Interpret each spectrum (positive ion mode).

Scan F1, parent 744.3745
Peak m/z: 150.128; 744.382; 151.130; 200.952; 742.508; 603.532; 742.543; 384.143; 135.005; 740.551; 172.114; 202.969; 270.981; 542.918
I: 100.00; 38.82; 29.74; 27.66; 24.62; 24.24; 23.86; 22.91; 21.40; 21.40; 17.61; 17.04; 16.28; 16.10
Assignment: Low-mass fragments fit 150.128 C10H16N+. No formula scored well. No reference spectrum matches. Retention time: 14.5 min.

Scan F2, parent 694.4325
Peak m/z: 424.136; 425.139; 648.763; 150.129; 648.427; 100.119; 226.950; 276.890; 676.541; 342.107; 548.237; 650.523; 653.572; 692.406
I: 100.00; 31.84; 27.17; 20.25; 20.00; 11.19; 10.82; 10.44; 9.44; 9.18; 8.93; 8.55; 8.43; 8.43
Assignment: Losses from the precursor: CH2O2 to 648.427. Low-mass fragments fit 150.129 C10H16N+. No formula scored well. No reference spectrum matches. Retention time: 13.7 min.

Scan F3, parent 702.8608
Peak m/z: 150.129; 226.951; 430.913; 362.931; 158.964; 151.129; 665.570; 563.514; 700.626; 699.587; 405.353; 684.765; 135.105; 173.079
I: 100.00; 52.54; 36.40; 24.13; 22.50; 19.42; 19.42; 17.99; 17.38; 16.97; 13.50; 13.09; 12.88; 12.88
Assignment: Low-mass fragments fit 150.129 C10H16N+. No formula scored well. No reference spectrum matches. Retention time: 14.4 min.

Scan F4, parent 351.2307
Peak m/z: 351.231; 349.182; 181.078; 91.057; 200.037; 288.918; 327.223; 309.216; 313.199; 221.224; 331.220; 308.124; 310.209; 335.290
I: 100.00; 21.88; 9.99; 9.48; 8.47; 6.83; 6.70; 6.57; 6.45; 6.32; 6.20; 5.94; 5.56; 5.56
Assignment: The ion is C22H32NaO2+. This ion alone may not settle the call. Retention time: 11.7 min.

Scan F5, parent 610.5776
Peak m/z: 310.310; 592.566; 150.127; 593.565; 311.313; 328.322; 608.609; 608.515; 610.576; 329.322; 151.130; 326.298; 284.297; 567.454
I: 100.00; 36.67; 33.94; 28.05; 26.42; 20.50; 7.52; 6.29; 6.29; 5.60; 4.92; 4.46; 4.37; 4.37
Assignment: Likely formula C38H75NO4 ([M+H]+, ion C38H76NO4+). Estimated probability 0.95. Retention time: 14.3 min.
Peaks:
- 150.127: C10H16N+
- 284.297: C18H38NO+
- 310.310: C20H40NO+
- 328.322: C20H42NO2+
- 329.322: C24H41+
- 592.566: C38H74NO3+
- 610.576: C38H76NO4+ (precursor)

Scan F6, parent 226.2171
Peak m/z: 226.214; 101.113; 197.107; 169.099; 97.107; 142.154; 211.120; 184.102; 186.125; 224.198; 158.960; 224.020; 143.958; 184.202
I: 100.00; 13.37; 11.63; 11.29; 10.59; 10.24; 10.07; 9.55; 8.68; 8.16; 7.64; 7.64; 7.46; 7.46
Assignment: Ion formula probably C14H28NO+. A better scan would help confirm this. Retention time: 14.2 min.

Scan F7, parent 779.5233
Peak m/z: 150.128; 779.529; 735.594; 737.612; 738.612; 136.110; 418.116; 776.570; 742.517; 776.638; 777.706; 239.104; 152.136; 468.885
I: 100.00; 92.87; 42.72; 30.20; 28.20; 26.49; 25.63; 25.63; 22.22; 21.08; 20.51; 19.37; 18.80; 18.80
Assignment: Low-mass fragments fit 150.128 C10H16N+. No formula scored well. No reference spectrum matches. Retention time: 14.3 min.

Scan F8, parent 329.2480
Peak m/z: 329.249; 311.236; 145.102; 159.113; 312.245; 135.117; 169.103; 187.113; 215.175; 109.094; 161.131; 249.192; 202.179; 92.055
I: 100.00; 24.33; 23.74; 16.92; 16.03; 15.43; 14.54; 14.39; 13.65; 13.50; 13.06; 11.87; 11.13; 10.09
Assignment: Ion formula probably C22H33O2+. Retention time: 11.6 min.

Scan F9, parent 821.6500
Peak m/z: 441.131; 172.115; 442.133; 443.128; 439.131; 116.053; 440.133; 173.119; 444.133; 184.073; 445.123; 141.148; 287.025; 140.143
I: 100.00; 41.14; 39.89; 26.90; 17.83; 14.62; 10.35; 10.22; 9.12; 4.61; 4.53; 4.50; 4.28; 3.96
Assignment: Ion formula probably C46H91N2NaO6P+. This ion alone may not settle the call. Retention time: 12.6 min.

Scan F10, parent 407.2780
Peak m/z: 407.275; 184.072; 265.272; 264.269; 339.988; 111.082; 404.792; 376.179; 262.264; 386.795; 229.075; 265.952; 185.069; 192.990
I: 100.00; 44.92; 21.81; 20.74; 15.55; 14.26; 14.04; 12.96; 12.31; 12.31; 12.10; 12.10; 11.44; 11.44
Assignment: No formula scored well. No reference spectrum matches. Retention time: 11.8 min.

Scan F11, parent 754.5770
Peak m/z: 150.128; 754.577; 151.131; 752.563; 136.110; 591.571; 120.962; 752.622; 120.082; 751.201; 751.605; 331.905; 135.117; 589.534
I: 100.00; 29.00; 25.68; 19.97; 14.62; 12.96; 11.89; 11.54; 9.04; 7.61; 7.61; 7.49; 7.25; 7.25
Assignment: Ion formula probably C43H81NO7P+. Estimated probability 0.58. Retention time: 14.5 min.
Peaks:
- 120.082: C8H10N+
- 135.117: C10H15+
- 136.110: C9H14N+
- 150.128: C10H16N+
- 591.571: C39H75O3+
- 754.577: C43H81NO7P+ (precursor)

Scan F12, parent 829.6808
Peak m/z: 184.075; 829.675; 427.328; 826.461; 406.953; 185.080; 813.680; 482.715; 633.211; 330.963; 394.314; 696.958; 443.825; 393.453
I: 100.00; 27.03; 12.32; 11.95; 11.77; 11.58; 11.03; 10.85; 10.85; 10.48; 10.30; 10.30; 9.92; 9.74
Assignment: A weak lead: SM 42:2;O3, C47H93N2O7P, [M+H]+. Estimated probability 0.58. Retention time: 11.8 min.

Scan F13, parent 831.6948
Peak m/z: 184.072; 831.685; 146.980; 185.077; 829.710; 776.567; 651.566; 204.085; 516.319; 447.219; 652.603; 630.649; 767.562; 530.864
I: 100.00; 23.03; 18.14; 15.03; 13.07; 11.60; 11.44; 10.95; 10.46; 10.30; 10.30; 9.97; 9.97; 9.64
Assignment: Ion formula probably C47H96N2O7P+. Retention time: 12.3 min.
Peaks:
- 184.072: C5H15NO4P+
- 630.649: C43H84NO+
- 652.603: C44H78NO2+
- 831.685: C47H96N2O7P+ (precursor)

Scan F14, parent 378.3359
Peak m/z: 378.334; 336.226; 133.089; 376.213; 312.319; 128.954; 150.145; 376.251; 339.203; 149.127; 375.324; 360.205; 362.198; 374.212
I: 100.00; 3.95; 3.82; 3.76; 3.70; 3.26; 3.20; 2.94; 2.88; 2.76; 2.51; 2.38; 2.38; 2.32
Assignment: The ion is C22H45NNaO2+. This ion alone may not settle the call. Retention time: 12.9 min.

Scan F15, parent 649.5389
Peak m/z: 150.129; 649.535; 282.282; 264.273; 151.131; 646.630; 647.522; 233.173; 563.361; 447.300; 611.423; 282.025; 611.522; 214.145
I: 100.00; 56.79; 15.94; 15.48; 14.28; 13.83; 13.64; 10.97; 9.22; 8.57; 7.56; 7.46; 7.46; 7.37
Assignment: Low-mass fragments fit 150.129 C10H16N+. No formula scored well. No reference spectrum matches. Retention time: 14.3 min.

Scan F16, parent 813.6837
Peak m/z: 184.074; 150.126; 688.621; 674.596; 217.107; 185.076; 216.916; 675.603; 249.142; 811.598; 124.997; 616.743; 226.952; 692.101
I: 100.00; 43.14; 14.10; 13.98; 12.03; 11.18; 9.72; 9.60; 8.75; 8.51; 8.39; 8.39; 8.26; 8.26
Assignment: Ion formula probably C47H94N2O6P+. Estimated probability 0.58. Retention time: 14.1 min.
Peaks:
- 124.997: C4HN2O3+
- 150.126: C10H16N+

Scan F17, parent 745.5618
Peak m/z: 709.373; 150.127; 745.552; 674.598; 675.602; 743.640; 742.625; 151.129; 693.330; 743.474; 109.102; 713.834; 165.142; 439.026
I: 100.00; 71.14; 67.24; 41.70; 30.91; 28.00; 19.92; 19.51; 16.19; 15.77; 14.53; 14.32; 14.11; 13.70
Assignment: Low-mass fragments fit 109.102 C8H13+. No formula scored well. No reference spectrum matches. Retention time: 14.1 min.

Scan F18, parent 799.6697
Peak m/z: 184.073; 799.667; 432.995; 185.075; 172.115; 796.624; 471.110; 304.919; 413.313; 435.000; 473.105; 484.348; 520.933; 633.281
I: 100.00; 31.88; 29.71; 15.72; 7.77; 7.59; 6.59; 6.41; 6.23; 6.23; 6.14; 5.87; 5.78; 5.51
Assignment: Likely formula C46H91N2O6P ([M+H]+, ion C46H92N2O6P+). Estimated probability 0.75. Retention time: 12.1 min.

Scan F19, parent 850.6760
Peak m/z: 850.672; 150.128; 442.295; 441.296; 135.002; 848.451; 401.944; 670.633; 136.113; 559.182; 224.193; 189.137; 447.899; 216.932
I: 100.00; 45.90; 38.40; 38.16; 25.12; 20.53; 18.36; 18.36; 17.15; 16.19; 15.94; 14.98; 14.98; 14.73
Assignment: The ion is C48H93NNaO9+. This ion alone may not settle the call. Retention time: 13.6 min.

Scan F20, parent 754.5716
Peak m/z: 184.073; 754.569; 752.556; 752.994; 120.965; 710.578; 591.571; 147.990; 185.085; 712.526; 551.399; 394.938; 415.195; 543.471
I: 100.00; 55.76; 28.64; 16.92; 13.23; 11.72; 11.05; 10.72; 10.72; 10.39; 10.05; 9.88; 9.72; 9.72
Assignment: Ion formula probably C41H82NNaO7P+. This ion alone may not settle the call. Estimated probability 0.66. Retention time: 12.8 min.
Peaks:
- 710.578: C40H82NNaO5P+
- 712.526: C38H76NNaO7P+
- 754.569: C41H82NNaO7P+ (precursor)

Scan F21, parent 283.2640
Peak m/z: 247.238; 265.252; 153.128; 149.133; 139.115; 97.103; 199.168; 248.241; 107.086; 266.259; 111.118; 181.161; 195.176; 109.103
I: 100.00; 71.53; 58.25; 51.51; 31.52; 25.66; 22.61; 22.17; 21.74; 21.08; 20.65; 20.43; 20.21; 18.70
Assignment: The ion is C18H35O2+. Estimated probability 1.00. Retention time: 12.5 min.
Peaks:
- 97.103: C7H13+
- 107.086: C8H11+
- 111.118: C8H15+
- 149.133: C11H17+
- 153.128: C10H17O+
- 195.176: C13H23O+
- 199.168: C12H23O2+
- 265.252: C18H33O+

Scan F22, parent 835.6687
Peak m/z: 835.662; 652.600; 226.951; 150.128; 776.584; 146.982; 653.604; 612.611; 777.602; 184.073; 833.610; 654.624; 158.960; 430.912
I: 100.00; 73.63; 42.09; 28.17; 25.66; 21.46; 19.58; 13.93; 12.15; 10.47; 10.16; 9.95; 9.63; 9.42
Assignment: Ion formula probably C47H93N2NaO6P+. Estimated probability 0.65. Retention time: 14.5 min.
Peaks:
- 146.982: C2H5NaO4P+
- 150.128: C10H16N+
- 776.584: C44H84NNaO6P+
- 835.662: C47H93N2NaO6P+ (precursor)

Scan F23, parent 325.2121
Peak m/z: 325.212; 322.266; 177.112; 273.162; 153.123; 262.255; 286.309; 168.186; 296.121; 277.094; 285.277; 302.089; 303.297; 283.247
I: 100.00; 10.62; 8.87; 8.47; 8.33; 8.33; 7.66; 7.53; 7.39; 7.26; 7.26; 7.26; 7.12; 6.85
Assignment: Ion formula probably C20H30NaO2+. This ion alone may not settle the call. Retention time: 11.9 min.

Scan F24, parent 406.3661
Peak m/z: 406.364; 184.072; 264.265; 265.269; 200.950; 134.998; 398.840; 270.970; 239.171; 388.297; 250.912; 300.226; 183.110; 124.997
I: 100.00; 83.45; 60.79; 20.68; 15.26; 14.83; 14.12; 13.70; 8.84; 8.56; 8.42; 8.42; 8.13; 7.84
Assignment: No formula scored well. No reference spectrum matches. Retention time: 13.5 min.

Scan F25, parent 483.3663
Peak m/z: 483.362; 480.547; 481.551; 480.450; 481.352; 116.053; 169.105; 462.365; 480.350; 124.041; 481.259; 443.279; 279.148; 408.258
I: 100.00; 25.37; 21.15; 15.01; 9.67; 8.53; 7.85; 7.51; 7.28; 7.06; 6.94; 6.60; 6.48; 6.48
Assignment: No formula scored well. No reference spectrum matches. Retention time: 13.1 min.

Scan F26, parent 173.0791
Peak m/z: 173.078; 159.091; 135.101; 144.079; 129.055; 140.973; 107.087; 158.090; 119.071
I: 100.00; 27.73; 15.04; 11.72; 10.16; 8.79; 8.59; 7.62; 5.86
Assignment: No formula scored well. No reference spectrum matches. Retention time: 13.8 min.

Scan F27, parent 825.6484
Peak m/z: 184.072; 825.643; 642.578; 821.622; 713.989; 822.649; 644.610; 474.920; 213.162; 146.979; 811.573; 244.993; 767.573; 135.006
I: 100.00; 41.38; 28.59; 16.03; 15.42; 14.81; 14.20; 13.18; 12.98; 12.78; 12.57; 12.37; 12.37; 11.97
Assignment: Ion formula probably C45H91N2NaO7P+. This ion alone may not settle the call. Estimated probability 0.57. Retention time: 12.4 min.
Peaks:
- 767.573: C41H81N2NaO7P+
- 825.643: C45H91N2NaO7P+ (precursor)

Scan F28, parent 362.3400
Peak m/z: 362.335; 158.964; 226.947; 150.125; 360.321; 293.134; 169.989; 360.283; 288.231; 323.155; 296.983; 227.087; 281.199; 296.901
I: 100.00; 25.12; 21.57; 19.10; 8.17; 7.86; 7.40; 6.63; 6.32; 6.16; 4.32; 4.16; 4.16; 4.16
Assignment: The ion is C22H45NNaO+. This ion alone may not settle the call. Retention time: 13.6 min.

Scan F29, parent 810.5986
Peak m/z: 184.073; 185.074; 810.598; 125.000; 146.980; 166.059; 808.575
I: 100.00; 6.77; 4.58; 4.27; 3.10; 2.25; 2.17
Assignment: Likely formula C46H84NO8P ([M+H]+, ion C46H85NO8P+). Estimated probability 0.94. Retention time: 12.9 min.
Peaks:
- 125.000: C2H6O4P+
- 810.598: C46H85NO8P+ (precursor)

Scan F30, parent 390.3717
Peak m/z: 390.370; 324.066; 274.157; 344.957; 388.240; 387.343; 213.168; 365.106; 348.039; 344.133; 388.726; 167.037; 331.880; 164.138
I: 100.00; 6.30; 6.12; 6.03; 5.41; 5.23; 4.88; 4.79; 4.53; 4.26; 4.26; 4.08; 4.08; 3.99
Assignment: Ion formula probably C24H49NNaO+. This ion alone may not settle the call. Retention time: 14.2 min.

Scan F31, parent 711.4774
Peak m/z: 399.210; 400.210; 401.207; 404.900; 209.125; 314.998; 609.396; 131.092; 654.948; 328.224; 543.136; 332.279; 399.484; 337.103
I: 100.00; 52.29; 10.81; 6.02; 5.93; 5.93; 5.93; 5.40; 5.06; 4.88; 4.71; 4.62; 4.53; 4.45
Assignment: Ranked ion formulas (unconfirmed): C45H63N2O5+, score 0.12. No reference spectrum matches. Retention time: 12.2 min.

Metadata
Source given for the study: mixed oral bacterial isolates
MS platform: maXis
Preparation in this study: Biofilm ethyl acetate extraction, then acetonitrile/methanol; UHPLC Kinetex C18 with maXis qTOF, positive ESI, m/z 100-2000, data-dependent MS/MS.
Material: biofilm extract
Title: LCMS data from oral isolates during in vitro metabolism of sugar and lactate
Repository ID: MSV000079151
